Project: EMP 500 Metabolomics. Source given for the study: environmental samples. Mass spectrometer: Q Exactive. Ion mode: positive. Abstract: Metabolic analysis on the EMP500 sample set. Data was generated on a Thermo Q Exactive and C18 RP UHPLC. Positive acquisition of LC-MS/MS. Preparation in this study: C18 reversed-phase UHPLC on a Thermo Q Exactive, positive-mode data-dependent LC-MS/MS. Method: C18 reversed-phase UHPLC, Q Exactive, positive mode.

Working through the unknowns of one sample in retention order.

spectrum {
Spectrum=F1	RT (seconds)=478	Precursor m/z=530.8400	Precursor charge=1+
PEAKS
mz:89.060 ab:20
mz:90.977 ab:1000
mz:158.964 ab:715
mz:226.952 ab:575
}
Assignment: Reads as salt cluster ion (C5H9O12Cl2Na7K+). Confidence 0.85.

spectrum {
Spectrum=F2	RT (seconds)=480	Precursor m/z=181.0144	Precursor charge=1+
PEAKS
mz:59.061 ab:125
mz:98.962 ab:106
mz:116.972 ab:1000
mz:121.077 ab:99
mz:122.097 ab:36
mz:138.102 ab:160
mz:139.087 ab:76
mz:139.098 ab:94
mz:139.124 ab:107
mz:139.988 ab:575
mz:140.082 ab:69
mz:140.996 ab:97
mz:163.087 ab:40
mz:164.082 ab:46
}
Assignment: Reads as nickel adduct ion (NiC6H9N3+). Confidence 0.54.

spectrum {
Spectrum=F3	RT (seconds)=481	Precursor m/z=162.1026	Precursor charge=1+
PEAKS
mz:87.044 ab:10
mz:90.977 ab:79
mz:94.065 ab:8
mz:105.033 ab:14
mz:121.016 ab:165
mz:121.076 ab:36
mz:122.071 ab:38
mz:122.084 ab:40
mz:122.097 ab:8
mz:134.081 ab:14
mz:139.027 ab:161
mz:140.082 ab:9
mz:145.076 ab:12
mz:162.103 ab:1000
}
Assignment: Best ion formula, uncertain: C9H12N3+. This spectrum alone may not be enough to confirm it.

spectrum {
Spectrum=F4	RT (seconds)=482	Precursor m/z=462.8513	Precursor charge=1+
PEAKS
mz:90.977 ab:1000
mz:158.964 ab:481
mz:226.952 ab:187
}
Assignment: Reads as salt cluster ion (C4H8O10Cl2Na6K+). Confidence 0.87.

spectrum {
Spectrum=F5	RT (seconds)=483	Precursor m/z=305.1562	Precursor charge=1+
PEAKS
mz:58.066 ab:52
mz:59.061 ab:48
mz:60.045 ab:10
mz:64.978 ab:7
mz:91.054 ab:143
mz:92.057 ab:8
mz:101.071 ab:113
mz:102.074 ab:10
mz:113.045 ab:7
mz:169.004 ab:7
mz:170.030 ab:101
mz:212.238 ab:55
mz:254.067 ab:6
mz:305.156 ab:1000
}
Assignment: Best ion formula, uncertain: C12H26NaO7+. Another ion of the same compound would help confirm this.

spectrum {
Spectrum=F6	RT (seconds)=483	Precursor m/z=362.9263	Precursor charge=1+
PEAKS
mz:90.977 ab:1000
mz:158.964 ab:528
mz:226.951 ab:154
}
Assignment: Reads as salt cluster ion (C5H5O10Na6+). Confidence 0.94.

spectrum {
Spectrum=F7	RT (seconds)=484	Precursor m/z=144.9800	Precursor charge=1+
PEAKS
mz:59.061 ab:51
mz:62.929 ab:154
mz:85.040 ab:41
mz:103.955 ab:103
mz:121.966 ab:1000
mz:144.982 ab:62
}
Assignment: Likely inorganic or metal-containing ion. A better scan would help confirm this. Confidence 0.78.

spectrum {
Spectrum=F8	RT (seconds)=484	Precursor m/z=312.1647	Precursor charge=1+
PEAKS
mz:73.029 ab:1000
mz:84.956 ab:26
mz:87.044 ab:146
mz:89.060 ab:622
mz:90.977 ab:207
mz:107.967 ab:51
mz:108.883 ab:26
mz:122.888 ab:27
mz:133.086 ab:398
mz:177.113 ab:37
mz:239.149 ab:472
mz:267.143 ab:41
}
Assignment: Ion C12H26NO8+, likely [M+NH4]+ of C12H22O8; structure open. Class: Carboxylic acids and derivatives. Confidence 0.75.
Peak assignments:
  267.143 = C11H23O7+ (CH3NO lost)
  239.149 = C10H23O6+ (C2H3NO2 lost)
  133.086 = C6H13O3+
  89.060 = C4H9O2+
  87.044 = C4H7O2+
  73.029 = C3H5O2+
Possible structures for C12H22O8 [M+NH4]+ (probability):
  0.18 O=COCCOCCOCCOCCOCCOC=O (in silico)
  0.82 other

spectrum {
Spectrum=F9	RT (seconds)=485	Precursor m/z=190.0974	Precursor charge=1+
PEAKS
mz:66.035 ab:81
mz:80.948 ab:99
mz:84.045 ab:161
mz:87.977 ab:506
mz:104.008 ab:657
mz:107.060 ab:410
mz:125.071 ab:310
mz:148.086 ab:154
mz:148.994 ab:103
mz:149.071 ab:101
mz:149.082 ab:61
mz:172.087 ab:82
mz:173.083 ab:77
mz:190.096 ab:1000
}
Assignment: Best ion formula, uncertain: C10H12N3O+.

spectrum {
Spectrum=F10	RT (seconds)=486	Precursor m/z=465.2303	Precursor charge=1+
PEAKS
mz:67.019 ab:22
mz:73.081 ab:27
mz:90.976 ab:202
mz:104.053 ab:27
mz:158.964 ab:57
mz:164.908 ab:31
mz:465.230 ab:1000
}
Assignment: The ion is C19H38NaO11+. Another ion of the same compound would help confirm this.

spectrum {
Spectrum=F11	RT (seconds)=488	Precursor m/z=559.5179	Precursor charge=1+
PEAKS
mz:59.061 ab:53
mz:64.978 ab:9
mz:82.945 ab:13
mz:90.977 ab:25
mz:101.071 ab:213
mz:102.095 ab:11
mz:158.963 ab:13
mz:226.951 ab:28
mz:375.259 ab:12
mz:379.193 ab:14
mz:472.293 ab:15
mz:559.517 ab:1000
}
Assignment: Tentatively N-[2-(hexadecanoylamino)ethyl]hexadecanamide, CCCCCCCCCCCCCCCC(=O)NCCNC(=O)CCCCCCCCCCCCCCC or a related isomer (C34H68N2O2, [M+Na]+). Class: Fatty Acyls. Another ion of the same compound would help confirm this. Confidence 0.62.
Peak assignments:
  559.517 = precursor
  101.071 = C4H9N2O+
  59.061 = C2H7N2+

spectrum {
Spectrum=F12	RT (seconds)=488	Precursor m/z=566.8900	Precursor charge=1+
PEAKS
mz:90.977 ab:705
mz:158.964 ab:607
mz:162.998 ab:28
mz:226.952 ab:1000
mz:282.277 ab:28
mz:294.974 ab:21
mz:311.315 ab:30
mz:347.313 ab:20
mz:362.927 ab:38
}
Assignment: Likely inorganic or metal-containing ion. Confidence 0.80.

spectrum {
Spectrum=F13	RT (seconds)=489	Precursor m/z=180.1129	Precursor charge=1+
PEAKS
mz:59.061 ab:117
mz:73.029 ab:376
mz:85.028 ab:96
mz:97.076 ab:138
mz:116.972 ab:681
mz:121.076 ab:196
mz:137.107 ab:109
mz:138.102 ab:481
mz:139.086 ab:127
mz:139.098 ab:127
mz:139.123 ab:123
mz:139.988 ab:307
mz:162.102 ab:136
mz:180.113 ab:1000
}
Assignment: Ion C9H14N3O+, likely [M+H]+ of C9H13N3O; structure open.

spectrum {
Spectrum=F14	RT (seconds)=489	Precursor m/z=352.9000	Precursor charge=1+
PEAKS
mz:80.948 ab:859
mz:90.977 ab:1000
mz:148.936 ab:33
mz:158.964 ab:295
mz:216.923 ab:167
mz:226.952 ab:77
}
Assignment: Likely inorganic or metal-containing ion. Confidence 0.80.

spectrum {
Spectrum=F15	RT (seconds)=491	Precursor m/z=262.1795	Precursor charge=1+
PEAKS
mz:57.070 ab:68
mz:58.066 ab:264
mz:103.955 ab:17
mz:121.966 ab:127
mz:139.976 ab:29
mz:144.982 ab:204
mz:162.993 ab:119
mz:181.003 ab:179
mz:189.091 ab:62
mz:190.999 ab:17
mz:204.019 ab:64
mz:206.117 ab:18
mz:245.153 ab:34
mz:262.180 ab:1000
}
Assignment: Best ion formula, uncertain: C16H24NO2+. A better scan would help confirm this.

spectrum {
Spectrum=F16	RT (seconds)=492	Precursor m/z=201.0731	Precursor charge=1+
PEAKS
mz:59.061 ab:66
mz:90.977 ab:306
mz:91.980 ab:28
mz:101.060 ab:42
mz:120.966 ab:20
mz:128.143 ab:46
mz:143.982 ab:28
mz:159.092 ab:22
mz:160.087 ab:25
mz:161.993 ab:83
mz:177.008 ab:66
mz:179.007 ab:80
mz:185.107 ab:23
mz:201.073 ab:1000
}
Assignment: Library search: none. No confident formula. Small ions: 101.060 C5H9O2+.

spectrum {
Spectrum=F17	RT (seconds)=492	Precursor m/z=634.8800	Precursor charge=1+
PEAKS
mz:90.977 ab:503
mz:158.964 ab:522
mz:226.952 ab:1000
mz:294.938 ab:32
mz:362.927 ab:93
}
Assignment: Likely inorganic or metal-containing ion. Confidence 0.80.

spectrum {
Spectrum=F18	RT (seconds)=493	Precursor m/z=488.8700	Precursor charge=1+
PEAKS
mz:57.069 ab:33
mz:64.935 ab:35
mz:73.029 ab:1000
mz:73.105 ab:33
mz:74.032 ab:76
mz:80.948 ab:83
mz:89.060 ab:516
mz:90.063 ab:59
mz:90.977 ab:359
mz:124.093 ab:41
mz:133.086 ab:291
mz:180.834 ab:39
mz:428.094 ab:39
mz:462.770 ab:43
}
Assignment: Likely inorganic or metal-containing ion. A better scan would help confirm this. Confidence 0.75.

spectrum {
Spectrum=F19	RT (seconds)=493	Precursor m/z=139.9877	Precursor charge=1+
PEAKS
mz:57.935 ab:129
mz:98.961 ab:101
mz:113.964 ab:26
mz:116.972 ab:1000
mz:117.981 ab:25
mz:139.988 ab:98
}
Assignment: Likely inorganic or metal-containing ion. Confidence 0.80.

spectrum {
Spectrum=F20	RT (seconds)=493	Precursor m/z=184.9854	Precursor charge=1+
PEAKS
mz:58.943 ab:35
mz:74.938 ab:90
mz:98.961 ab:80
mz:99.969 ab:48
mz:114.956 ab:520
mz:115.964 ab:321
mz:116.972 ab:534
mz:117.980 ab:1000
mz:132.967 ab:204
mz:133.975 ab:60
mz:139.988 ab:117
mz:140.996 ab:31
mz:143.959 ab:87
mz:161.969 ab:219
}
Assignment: Likely inorganic or metal-containing ion. Confidence 0.80.

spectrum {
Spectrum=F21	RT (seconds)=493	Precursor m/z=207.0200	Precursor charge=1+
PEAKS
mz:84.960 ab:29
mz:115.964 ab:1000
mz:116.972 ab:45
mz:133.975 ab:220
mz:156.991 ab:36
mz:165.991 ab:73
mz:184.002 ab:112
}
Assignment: Likely inorganic or metal-containing ion. A better scan would help confirm this. Confidence 0.78.

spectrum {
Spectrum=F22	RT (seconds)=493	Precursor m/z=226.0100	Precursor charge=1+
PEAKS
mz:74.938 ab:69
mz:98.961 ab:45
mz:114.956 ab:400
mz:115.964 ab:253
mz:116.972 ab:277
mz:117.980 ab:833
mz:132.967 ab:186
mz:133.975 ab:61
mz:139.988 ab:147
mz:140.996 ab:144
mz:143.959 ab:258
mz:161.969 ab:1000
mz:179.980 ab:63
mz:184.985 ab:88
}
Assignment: Likely inorganic or metal-containing ion. Confidence 0.80.

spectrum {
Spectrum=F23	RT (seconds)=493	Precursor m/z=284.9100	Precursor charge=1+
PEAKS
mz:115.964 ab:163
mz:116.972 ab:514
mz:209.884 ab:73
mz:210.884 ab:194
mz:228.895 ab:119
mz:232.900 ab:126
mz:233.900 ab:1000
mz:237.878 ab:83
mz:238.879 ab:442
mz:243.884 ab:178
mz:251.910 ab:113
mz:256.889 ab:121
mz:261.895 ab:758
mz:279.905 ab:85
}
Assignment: Likely inorganic or metal-containing ion. Confidence 0.80.

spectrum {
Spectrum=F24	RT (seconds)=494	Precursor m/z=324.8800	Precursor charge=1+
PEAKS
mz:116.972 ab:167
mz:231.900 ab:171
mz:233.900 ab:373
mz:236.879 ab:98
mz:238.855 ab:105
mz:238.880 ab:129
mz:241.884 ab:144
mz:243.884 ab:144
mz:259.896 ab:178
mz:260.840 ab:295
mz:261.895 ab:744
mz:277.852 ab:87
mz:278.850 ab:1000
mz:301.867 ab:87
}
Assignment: Likely inorganic or metal-containing ion. Confidence 0.80.

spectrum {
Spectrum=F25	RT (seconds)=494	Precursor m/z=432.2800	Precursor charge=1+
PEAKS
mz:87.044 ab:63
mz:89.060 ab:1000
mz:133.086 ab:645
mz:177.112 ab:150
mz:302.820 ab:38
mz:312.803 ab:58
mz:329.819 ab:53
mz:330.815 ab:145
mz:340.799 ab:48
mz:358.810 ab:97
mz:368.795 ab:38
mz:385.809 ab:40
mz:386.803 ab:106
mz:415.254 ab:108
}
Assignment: [M+NH4]+ of C18H38O10; probably Nonaethylene glycol, OCCOCCOCCOCCOCCOCCOCCOCCOCCO or a near isomer. A better scan would help confirm this. Confidence 0.71.
Peak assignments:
  415.254 = C18H39O10+ (NH3 lost)
  177.112 = C8H17O4+
  133.086 = C6H13O3+
  89.060 = C4H9O2+
  87.044 = C4H7O2+
Possible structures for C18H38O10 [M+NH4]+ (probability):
  0.42 Nonaethylene glycol, OCCOCCOCCOCCOCCOCCOCCOCCOCCO
  0.58 other

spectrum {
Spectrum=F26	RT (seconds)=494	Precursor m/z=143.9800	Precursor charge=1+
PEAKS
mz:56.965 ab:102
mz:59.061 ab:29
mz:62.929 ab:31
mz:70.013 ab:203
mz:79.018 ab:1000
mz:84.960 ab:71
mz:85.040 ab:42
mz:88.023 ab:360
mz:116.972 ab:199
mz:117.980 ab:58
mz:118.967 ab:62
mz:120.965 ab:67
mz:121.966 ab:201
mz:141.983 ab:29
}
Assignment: Likely inorganic or metal-containing ion. Confidence 0.80.

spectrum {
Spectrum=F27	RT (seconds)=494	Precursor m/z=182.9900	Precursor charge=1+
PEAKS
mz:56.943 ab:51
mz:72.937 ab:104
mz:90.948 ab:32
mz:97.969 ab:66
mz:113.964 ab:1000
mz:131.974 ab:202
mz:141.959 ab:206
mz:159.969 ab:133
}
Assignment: Likely inorganic or metal-containing ion. Confidence 0.80.

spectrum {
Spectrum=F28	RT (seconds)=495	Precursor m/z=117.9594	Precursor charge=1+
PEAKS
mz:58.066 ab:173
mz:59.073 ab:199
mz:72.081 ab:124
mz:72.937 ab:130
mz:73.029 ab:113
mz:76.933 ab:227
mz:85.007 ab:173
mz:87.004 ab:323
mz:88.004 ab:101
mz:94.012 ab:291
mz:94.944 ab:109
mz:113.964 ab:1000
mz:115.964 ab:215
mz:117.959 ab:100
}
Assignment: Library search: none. No confident formula. Mass differences fit CH3NO to 72.937.

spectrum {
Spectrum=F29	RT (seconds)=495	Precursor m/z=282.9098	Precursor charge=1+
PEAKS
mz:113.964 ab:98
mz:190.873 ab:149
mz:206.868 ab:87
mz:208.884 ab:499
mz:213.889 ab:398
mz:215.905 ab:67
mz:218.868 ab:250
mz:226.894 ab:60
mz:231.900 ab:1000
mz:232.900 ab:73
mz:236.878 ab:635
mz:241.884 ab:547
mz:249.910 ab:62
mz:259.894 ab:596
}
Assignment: Likely inorganic or metal-containing ion. Confidence 0.80.
